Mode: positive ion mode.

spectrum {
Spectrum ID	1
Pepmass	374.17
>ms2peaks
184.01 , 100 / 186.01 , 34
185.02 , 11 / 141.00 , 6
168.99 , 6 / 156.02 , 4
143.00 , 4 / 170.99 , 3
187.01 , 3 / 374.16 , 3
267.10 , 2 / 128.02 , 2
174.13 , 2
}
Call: Tentatively Clebopride, COc1cc(N)c(Cl)cc1C(=O)NC1CCN(Cc2ccccc2)CC1 or a related isomer (C20H24ClN3O2, [M+H]+). Retention time: 210 s.

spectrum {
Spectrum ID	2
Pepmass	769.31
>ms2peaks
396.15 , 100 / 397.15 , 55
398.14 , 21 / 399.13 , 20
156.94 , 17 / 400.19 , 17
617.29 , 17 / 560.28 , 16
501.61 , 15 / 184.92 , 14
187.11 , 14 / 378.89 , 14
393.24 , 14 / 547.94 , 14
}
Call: Tentatively Clebopride, COc1cc(N)c(Cl)cc1C(=O)NC1CCN(Cc2ccccc2)CC1 or a related isomer (C20H24ClN3O2, [2M+Na]+). This ion alone may not settle the call. Retention time: 214 s.

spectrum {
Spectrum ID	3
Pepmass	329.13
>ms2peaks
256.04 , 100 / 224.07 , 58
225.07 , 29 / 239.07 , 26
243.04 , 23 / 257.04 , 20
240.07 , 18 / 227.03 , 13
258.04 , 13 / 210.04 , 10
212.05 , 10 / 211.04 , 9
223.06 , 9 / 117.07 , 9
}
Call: Tentative composition C18H21N2O2S+. Retention time: 235 s.

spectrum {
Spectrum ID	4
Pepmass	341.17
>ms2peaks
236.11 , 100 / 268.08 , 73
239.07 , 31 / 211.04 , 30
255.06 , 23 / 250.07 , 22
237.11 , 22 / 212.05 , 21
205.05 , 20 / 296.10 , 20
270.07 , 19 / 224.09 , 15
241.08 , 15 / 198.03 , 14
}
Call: Tentatively Propionylpromazine, CCC(=O)c1ccc2c(c1)N(CCCN(C)C)c1ccccc1S2 (C20H24N2OS, [M+H]+). Retention time: 240 s.

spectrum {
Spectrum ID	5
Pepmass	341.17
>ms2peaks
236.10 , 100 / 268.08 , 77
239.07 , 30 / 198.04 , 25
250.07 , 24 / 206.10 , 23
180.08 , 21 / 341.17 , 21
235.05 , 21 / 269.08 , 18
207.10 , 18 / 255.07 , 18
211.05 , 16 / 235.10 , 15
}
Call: The ion is C20H25N2OS+. Retention time: 242 s.

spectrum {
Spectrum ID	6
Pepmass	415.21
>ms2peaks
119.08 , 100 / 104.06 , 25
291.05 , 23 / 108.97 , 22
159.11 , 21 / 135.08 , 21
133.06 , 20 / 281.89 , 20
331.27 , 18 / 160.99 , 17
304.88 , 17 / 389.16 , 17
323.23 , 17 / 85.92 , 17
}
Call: Tentatively Dimethyldibenzylidene sorbitol, Cc1ccc(C2OC3COC(c4ccc(C)c(C)c4)OC3C(C(O)CO)O2)cc1C or a related isomer (C24H30O6, [M+H]+). Retention time: 311 s.

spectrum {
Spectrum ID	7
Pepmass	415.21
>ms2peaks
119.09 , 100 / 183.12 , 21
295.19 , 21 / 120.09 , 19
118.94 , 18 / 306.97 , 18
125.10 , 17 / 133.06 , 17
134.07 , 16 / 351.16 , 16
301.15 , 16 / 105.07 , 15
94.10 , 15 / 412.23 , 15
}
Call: Tentative composition C24H31O6+. Retention time: 322 s.

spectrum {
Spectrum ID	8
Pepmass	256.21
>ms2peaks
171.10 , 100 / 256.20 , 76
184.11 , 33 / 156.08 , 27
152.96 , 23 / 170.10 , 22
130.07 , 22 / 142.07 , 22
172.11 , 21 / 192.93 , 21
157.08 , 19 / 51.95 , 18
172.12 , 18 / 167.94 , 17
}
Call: Tentative composition C18H26N+. This scan alone may not settle the call. Retention time: 331 s.

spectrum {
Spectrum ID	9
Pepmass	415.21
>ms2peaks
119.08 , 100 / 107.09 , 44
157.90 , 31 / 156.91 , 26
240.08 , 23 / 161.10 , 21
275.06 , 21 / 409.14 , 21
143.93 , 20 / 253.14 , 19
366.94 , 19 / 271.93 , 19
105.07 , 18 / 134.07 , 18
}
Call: Tentative composition C24H31O6+. This scan alone may not settle the call. Retention time: 331 s.

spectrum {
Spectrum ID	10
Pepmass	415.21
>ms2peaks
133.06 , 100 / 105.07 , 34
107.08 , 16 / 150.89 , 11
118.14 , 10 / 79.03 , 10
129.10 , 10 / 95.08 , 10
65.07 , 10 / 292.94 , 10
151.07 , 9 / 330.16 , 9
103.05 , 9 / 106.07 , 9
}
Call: Tentative composition C24H31O6+. This scan alone may not settle the call. Retention time: 338 s.

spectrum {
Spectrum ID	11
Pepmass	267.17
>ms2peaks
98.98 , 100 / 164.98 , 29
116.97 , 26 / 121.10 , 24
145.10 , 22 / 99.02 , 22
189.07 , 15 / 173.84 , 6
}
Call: Tentative composition C12H28O4P+. Retention time: 342 s.

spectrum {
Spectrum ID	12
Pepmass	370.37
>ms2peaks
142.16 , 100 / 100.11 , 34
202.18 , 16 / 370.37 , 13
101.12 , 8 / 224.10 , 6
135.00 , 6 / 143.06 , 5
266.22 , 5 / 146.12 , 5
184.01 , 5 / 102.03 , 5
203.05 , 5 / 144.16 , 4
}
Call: Tentative composition C23H48NO2+. This scan alone may not settle the call. Retention time: 358 s.

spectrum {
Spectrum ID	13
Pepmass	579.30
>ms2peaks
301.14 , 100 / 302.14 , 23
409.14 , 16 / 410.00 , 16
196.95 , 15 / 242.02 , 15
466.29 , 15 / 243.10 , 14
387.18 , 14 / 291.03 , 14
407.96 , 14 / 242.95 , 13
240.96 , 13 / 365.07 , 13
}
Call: Tentative composition C32H44NaO8+. This scan alone may not settle the call. Retention time: 369 s.

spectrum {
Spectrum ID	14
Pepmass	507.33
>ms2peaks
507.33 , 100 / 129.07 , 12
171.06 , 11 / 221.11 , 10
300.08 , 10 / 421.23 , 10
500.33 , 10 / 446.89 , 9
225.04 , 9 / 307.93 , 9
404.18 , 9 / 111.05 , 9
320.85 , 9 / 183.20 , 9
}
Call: Tentative composition C29H47O7+. This scan alone may not settle the call. Retention time: 371 s.

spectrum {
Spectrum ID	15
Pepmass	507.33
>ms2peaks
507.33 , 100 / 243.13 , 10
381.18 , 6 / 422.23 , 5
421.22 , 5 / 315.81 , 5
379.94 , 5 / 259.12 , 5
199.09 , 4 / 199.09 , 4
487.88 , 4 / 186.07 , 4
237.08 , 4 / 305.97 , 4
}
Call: Tentative composition C29H47O7+. This scan alone may not settle the call. Retention time: 374 s.

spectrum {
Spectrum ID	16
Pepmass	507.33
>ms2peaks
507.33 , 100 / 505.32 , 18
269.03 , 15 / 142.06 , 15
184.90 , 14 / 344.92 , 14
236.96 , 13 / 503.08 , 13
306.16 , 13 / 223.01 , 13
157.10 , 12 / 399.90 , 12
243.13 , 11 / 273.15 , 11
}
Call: Tentative composition C29H47O7+. This scan alone may not settle the call. Retention time: 375 s.

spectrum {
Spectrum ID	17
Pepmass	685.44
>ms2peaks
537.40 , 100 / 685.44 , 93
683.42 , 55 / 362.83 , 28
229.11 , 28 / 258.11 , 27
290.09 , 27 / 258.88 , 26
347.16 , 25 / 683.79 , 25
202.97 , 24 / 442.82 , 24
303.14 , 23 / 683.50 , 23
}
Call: The ion is C42H63NaO4P+. This ion alone may not settle the call. Retention time: 449 s.

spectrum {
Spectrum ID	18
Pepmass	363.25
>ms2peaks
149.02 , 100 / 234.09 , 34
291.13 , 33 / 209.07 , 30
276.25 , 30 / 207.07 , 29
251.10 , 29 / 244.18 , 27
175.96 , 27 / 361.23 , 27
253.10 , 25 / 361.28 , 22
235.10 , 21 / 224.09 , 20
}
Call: Tentative composition C22H35O4+. This scan alone may not settle the call. Retention time: 450 s.

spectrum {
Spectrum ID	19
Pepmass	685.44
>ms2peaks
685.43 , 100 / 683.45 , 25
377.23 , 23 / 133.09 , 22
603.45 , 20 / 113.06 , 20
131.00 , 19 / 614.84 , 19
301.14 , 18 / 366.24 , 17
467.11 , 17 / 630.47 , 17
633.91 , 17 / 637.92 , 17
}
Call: The ion is C42H63NaO4P+. This ion alone may not settle the call. Retention time: 458 s.

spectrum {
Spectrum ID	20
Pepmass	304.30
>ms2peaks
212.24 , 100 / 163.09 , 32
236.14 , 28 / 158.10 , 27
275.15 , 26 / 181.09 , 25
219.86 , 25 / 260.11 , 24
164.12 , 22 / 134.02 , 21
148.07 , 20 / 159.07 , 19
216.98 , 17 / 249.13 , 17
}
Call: Tentatively Benzododecinium, CCCCCCCCCCCC[N+](C)(C)Cc1ccccc1 or a related isomer (C21H38N, [M]+). Retention time: 458 s.

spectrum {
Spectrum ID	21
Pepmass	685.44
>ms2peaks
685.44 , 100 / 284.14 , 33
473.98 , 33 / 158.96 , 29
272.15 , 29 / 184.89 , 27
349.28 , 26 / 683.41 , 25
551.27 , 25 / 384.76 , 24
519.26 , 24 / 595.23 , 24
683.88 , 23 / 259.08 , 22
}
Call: Tentative composition C42H63NaO4P+. This ion alone may not settle the call. Retention time: 460 s.

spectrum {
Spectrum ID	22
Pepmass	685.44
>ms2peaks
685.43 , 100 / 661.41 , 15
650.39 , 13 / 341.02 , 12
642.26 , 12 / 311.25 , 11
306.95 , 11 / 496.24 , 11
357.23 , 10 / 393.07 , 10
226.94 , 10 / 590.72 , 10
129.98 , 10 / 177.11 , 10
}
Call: Tentative composition C42H63NaO4P+. This ion alone may not settle the call. Retention time: 461 s.

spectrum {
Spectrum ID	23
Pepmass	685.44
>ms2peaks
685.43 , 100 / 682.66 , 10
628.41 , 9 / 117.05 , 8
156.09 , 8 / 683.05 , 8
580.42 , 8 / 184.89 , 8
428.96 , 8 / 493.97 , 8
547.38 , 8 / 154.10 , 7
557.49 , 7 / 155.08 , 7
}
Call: The ion is C42H63NaO4P+. This ion alone may not settle the call. Retention time: 464 s.

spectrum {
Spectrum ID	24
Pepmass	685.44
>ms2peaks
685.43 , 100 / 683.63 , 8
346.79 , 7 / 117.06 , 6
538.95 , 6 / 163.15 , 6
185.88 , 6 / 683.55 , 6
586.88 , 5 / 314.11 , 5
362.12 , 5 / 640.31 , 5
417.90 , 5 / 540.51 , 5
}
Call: Tentative composition C42H63NaO4P+. This ion alone may not settle the call. Retention time: 465 s.

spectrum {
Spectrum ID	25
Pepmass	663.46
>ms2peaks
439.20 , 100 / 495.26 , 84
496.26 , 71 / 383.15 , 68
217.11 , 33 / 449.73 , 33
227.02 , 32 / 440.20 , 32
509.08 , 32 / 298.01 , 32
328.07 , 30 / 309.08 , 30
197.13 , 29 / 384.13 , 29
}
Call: The ion is C42H64O4P+. This scan alone may not settle the call. Retention time: 467 s.

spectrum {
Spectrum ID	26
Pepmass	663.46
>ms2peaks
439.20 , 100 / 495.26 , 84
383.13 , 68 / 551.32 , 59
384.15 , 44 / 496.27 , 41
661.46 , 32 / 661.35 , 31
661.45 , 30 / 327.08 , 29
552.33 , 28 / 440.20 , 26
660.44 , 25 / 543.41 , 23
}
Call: Tentative composition C42H64O4P+. Retention time: 470 s.

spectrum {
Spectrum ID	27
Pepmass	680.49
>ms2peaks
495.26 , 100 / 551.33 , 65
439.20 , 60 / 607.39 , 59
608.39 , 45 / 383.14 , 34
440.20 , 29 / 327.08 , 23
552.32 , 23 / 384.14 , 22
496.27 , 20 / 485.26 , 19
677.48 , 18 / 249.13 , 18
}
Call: Tentative composition C42H67NO4P+. This scan alone may not settle the call. Retention time: 471 s.

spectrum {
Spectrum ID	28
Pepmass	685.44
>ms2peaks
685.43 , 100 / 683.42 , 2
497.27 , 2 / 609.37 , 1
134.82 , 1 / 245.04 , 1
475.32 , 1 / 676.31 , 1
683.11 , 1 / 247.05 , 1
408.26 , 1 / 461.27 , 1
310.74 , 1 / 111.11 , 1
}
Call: The ion is C42H63NaO4P+. This ion alone may not settle the call. Retention time: 472 s.

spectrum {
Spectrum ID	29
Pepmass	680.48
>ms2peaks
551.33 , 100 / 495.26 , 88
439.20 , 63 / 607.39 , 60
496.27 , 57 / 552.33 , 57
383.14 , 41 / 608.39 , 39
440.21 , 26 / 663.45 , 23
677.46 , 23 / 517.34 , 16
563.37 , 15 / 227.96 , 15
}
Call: Tentative composition C42H67NO4P+. Retention time: 473 s.

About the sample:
Mass spectrometer: maXis
Run type: standard
Dose: 10 µM
Extract: methanol
Title: NIH Pharmacologically Active Library
Accession: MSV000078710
